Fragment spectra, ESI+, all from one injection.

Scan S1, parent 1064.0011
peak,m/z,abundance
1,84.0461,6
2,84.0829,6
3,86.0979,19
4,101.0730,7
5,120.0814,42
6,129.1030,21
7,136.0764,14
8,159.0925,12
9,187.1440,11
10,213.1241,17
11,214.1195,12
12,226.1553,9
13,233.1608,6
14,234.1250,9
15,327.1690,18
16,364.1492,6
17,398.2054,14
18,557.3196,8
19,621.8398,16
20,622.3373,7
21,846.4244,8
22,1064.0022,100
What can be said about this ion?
Fragments with one fitting formula: 159.0925 C10H11N2+, 136.0764 C8H10NO+, 129.1030 C6H13N2O+, 120.0814 C8H10N+. Commonly read as 159.0925 (tryptophan immonium), 136.0764 (tyrosine immonium), 120.0814 (phenylalanine immonium), though other structures fit. No formula scored well. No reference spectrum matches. RT 4.7 min.

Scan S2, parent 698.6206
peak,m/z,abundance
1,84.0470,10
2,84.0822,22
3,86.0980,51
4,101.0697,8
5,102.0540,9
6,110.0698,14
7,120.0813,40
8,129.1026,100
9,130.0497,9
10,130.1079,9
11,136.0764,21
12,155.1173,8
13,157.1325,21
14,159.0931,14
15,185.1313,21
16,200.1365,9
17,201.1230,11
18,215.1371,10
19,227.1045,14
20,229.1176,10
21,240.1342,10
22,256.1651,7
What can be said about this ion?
Fragments with one fitting formula: 136.0764 C8H10NO+, 130.0497 C5H8NO3+, 129.1026 C6H13N2O+, 120.0813 C8H10N+. Commonly read as 136.0764 (tyrosine immonium), 120.0813 (phenylalanine immonium), though other structures fit. No formula scored well. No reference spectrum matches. RT 4.7 min.

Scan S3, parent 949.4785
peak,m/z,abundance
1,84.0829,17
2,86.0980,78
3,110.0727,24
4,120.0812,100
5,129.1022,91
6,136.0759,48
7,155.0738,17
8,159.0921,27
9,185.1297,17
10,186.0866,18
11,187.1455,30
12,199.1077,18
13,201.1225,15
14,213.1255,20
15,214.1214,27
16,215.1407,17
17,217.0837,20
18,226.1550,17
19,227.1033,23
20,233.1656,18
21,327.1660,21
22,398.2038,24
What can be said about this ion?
Fragments with one fitting formula: 159.0921 C10H11N2+, 120.0812 C8H10N+. Commonly read as 159.0921 (tryptophan immonium), 120.0812 (phenylalanine immonium), though other structures fit. No formula scored well. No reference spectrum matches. RT 4.8 min.

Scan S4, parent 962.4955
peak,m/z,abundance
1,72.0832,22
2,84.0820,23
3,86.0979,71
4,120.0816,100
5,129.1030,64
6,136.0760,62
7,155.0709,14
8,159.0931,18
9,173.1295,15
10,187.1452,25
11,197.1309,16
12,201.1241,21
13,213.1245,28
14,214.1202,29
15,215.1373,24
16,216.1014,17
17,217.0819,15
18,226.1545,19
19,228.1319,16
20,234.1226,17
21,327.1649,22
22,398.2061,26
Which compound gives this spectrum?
Fragments with one fitting formula: 155.0709 C8H11O3+, 129.1030 C6H13N2O+, 120.0816 C8H10N+. Commonly read as 120.0816 (phenylalanine immonium), though other structures fit. No formula scored well. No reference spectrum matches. RT 4.8 min.

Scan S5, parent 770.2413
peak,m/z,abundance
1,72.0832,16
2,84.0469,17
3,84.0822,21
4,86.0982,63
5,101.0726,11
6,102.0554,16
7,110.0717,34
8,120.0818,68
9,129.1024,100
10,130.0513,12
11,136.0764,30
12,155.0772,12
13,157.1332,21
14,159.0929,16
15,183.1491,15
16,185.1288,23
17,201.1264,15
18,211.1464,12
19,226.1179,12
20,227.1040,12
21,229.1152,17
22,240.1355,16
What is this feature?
Fragments with one fitting formula: 159.0929 C10H11N2+, 136.0764 C8H10NO+, 120.0818 C8H10N+, 110.0717 C5H8N3+, 102.0554 C4H8NO2+. Commonly read as 159.0929 (tryptophan immonium), 136.0764 (tyrosine immonium), 120.0818 (phenylalanine immonium), though other structures fit. No formula scored well. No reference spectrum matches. RT 4.8 min.

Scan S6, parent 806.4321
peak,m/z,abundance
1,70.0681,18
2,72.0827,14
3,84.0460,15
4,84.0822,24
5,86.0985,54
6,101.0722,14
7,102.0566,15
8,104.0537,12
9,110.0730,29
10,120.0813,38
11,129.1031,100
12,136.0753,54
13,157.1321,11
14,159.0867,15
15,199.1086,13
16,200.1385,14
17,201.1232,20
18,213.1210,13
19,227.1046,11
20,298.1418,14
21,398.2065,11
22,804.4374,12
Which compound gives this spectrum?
Fragments with one fitting formula: 129.1031 C6H13N2O+, 120.0813 C8H10N+. Commonly read as 120.0813 (phenylalanine immonium), though other structures fit. No formula scored well. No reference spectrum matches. RT 4.8 min.

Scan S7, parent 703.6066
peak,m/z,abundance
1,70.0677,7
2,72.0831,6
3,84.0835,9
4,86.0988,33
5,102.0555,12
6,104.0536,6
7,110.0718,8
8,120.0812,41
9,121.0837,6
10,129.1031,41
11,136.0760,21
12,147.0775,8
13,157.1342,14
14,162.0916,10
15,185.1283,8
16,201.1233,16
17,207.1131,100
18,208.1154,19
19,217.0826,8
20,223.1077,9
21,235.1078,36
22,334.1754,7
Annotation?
Fragments with one fitting formula: 157.1342 C8H17N2O+, 129.1031 C6H13N2O+, 120.0812 C8H10N+, 102.0555 C4H8NO2+. Commonly read as 120.0812 (phenylalanine immonium), though other structures fit. No formula scored well. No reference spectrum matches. RT 4.8 min.

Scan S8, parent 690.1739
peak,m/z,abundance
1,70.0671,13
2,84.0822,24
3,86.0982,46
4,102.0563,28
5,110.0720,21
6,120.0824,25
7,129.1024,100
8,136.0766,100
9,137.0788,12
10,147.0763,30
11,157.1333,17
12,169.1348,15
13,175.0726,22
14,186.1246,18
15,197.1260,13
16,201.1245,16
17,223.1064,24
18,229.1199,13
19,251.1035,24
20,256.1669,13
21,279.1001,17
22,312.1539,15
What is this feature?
Fragments with one fitting formula: 169.1348 C9H17N2O+, 147.0763 C5H11N2O3+, 136.0766 C8H10NO+. Commonly read as 136.0766 (tyrosine immonium), though other structures fit. No formula scored well. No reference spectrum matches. RT 4.8 min.

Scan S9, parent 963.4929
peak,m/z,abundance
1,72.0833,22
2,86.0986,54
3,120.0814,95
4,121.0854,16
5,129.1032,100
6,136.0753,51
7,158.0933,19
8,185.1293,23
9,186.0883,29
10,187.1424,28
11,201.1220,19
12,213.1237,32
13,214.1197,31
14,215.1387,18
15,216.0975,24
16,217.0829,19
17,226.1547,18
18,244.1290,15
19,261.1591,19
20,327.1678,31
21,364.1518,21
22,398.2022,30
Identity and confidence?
Fragments with one fitting formula: 129.1032 C6H13N2O+, 120.0814 C8H10N+. Commonly read as 120.0814 (phenylalanine immonium), though other structures fit. No formula scored well. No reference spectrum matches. RT 4.8 min.

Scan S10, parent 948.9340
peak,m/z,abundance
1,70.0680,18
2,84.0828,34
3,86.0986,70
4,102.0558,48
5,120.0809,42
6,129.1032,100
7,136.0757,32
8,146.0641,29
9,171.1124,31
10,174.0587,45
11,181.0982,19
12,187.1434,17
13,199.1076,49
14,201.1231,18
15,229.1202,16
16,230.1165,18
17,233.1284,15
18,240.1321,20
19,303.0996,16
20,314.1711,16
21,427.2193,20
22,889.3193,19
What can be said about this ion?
Fragments with one fitting formula: 129.1032 C6H13N2O+, 120.0809 C8H10N+, 102.0558 C4H8NO2+. Commonly read as 120.0809 (phenylalanine immonium), though other structures fit. No formula scored well. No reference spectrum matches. RT 4.9 min.

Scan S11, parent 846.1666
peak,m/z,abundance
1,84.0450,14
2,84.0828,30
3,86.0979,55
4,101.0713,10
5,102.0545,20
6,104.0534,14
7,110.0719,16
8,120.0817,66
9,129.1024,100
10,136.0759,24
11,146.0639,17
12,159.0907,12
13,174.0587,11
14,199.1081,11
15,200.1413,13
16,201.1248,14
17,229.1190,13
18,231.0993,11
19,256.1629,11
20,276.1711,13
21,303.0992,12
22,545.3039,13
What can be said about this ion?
Fragments with one fitting formula: 120.0817 C8H10N+, 101.0713 C4H9N2O+, 84.0450 C4H6NO+. Commonly read as 120.0817 (phenylalanine immonium), though other structures fit. No formula scored well. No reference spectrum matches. RT 4.9 min.

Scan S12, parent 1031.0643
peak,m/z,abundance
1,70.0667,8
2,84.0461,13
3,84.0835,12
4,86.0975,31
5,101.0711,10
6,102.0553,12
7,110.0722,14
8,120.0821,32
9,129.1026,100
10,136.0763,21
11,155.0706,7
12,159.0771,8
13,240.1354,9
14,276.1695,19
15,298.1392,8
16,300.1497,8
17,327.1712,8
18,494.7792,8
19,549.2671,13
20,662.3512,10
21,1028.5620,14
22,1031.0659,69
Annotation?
Fragments with one fitting formula: 159.0771 C6H11N2O3+, 136.0763 C8H10NO+, 129.1026 C6H13N2O+, 102.0553 C4H8NO2+, 101.0711 C4H9N2O+, 86.0975 C5H12N+. Commonly read as 136.0763 (tyrosine immonium), 86.0975 (leucine or isoleucine immonium), though other structures fit. No formula scored well. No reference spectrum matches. RT 4.9 min.

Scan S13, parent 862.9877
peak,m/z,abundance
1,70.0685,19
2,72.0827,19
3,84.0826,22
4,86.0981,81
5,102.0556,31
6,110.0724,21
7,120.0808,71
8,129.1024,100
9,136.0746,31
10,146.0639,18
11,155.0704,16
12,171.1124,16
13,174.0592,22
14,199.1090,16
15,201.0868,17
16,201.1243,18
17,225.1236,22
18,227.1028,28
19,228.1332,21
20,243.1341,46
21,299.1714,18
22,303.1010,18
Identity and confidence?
Fragments with one fitting formula: 120.0808 C8H10N+, 102.0556 C4H8NO2+. Commonly read as 120.0808 (phenylalanine immonium), though other structures fit. No formula scored well. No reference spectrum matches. RT 4.9 min.

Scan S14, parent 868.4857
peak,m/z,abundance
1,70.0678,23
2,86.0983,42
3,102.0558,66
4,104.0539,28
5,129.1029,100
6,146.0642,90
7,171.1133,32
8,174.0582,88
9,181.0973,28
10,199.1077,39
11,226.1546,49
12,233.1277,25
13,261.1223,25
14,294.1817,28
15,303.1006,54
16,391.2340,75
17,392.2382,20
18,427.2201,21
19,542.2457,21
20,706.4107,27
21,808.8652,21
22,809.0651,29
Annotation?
Fragments with one fitting formula: 129.1029 C6H13N2O+, 102.0558 C4H8NO2+. No formula scored well. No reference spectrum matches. RT 4.9 min.

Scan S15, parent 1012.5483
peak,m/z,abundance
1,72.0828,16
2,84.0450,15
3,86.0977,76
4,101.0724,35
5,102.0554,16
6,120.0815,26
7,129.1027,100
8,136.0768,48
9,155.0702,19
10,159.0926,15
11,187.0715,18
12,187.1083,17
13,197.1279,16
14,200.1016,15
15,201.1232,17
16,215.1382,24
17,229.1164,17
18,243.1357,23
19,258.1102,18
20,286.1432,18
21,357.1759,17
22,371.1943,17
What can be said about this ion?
Fragments with one fitting formula: 159.0926 C10H11N2+, 136.0768 C8H10NO+, 129.1027 C6H13N2O+, 120.0815 C8H10N+, 102.0554 C4H8NO2+, 84.0450 C4H6NO+. Commonly read as 159.0926 (tryptophan immonium), 136.0768 (tyrosine immonium), 120.0815 (phenylalanine immonium), though other structures fit. No formula scored well. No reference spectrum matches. RT 5.0 min.

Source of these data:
Study organism: Mus musculus
Instrument: impact
Preparation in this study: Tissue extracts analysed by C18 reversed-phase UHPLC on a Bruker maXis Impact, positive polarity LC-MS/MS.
This injection: method: C18 RP-UHPLC positive maXis Impact
